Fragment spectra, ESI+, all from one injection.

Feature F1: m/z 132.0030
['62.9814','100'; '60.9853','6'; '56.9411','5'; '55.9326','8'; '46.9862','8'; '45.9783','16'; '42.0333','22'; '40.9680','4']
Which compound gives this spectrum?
Reads as inorganic or metal-containing ion. (p = 0.80). Observed at 0.4 min.

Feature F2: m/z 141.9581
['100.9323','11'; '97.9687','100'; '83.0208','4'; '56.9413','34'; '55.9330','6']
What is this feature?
Reads as inorganic or metal-containing ion. (p = 0.80). Observed at 0.4 min.

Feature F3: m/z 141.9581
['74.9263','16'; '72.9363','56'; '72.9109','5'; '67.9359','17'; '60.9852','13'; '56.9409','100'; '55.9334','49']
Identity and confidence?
Reads as inorganic or metal-containing ion. (p = 0.80). Observed at 0.4 min.

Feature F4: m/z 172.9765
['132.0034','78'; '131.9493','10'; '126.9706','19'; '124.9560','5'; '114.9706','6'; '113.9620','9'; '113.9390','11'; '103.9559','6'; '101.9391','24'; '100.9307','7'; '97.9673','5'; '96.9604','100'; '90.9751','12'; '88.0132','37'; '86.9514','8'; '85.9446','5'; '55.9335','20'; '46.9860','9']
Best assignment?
Reads as inorganic or metal-containing ion. (p = 0.80). Observed at 0.4 min.

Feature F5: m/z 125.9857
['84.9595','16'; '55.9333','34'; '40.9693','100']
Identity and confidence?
Reads as inorganic or metal-containing ion. (p = 0.80). Observed at 0.4 min.

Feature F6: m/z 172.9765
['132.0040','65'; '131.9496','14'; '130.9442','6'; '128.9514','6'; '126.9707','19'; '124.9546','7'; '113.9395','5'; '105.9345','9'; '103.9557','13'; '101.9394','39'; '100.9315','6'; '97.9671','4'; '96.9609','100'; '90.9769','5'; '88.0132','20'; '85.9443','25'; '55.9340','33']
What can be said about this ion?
Reads as inorganic or metal-containing ion. (p = 0.80). Observed at 0.4 min.

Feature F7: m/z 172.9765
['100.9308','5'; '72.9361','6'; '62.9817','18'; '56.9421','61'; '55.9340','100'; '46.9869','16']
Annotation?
Reads as inorganic or metal-containing ion. (p = 0.80). Observed at 0.4 min.

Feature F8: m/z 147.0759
['84.0448','60' C4H6NO+ (loss of CH5NO2); '69.0575','7'; '56.0698','5'; '56.0489','100' C3H6N+ (loss of C2H5NO3); '55.0178','5' C3H3O+ (loss of C2H8N2O2); '46.0270','10'; '44.0476','6'; '41.0382','35' C3H5+; '41.0013','7' C2HO+]
Best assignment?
Likely Glutamine, NC(=O)CCC(N)C(=O)O (C5H10N2O3, [M+H]+). Likely class: Carboxylic acids and derivatives. (p = 0.87). Observed at 0.5 min.
Candidates for C5H10N2O3 [M+H]+, with the chance of each: Glutamine, NC(=O)CCC(N)C(=O)O, p=0.87; none of these, p=0.13

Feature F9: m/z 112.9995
['81.0189','4'; '80.9734','47' H2O3P+ (loss of CH4O); '67.0118','5'; '66.9956','24'; '63.9442','6'; '63.0566','4'; '62.9995','4'; '62.9860','6'; '62.9627','100'; '55.9337','11']
What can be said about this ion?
Likely Methyl dihydrogen phosphate, COP(=O)(O)O (CH5O4P, [M+H]+). (p = 0.71). Observed at 0.5 min.
Candidates for CH5O4P [M+H]+, with the chance of each: Methyl dihydrogen phosphate, COP(=O)(O)O, p=0.71; none of these, p=0.29

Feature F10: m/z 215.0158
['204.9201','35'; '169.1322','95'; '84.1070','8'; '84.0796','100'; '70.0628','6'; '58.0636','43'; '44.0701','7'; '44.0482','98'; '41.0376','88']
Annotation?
Small ions: 41.0376 C3H5+. Observed at 0.6 min.

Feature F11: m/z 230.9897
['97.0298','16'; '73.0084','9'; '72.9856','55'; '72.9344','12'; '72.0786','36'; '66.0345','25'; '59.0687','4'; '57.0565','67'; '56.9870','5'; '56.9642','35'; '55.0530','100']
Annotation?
Tentative formulas, best first: C7H7N2O3S2+ (score 0.15, explains 52%). Observed at 0.6 min.

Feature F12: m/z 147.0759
['84.0439','8' C4H6NO+ (loss of CH5NO2); '70.9568','7'; '66.0329','11' C4H4N+ (loss of CH7NO3); '64.9773','36'; '57.0329','14' C3H5O+ (loss of C2H6N2O2); '56.0491','100' C3H6N+ (loss of C2H5NO3); '41.0379','43' C3H5+]
Annotation?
Likely Glutamine, NC(=O)CCC(N)C(=O)O (C5H10N2O3, [M+H]+). Likely class: Carboxylic acids and derivatives. (p = 0.84). Observed at 0.7 min.
Candidates for C5H10N2O3 [M+H]+, with the chance of each: Glutamine, NC(=O)CCC(N)C(=O)O, p=0.84; none of these, p=0.16

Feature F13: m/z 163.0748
['136.9917','15'; '135.8691','8'; '131.0484','100' C9H7O+ (loss of CH4O); '123.0008','16'; '108.9594','15'; '104.0068','31'; '103.0537','23' C8H7+ (loss of C2H4O2); '99.0428','10' C5H7O2+ (loss of C5H4); '97.0273','38' C5H5O2+ (loss of C5H6); '91.0573','6'; '91.0292','41'; '85.0273','63' C4H5O2+ (loss of C6H6); '80.9467','23'; '42.0326','36'; '41.0380','13' C3H5+]
Identity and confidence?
C10H11O2+; most likely C10H10O2 as [M+H]+. No structure assigned. (p = 0.87). Observed at 0.7 min.

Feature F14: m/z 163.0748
['103.0554','24'; '91.0535','15' C7H7+ (loss of C3H4O2); '79.0175','23' C5H3O+ (loss of C5H8O); '77.0384','100' C6H5+ (loss of C4H6O2); '75.0212','5'; '62.9822','12'; '60.9863','23'; '58.0643','24'; '56.9648','20'; '51.0604','5'; '51.0233','56' C4H3+; '44.9904','10'; '43.0172','22' C2H3O+]
Best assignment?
C10H11O2+; most likely C10H10O2 as [M+H]+. No structure assigned. A better scan would help confirm this. (p = 0.77). Observed at 0.7 min.

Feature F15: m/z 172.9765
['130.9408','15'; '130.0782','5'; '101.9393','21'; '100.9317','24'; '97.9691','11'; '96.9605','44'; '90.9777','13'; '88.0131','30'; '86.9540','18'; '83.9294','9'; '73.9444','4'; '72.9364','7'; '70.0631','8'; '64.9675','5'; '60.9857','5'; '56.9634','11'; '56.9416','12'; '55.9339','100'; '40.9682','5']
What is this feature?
Reads as inorganic or metal-containing ion. (p = 0.80). Observed at 0.8 min.

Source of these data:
Sample origin: Thapsia garganica
Preparation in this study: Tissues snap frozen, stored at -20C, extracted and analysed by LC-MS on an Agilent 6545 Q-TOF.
Project: Thapsia Chemical Defense
